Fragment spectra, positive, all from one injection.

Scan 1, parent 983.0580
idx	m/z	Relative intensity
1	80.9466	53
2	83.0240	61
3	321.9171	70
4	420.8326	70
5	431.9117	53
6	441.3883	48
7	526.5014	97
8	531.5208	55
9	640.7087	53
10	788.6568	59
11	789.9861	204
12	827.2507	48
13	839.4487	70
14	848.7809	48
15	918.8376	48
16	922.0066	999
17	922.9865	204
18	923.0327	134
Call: Losses from the precursor: C2H4O2 to 923.0327. Formula: undetermined. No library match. It comes off at 1.0 min.

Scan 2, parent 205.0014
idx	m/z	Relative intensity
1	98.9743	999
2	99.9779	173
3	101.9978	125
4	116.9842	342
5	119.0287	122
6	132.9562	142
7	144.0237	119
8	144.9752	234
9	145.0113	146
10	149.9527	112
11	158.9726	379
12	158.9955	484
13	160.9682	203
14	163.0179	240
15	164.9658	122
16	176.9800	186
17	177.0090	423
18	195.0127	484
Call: Losses from the precursor: CH2O2 to 158.9955. Tentative composition C6H6ClN2O4+. It comes off at 0.9 min.

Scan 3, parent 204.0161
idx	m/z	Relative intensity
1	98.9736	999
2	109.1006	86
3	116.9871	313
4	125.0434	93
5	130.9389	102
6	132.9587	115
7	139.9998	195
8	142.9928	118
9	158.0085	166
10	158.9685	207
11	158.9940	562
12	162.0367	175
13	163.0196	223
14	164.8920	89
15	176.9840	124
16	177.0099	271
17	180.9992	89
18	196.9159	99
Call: Losses from the precursor: CH3NO to 158.9940, CH2O2 + H2O to 139.9998. Formula: undetermined. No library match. It comes off at 0.5 min.

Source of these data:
Sample origin: Mus musculus
Mass spectrometer: maXis
Sample: health: autism spectrum disorder model
Data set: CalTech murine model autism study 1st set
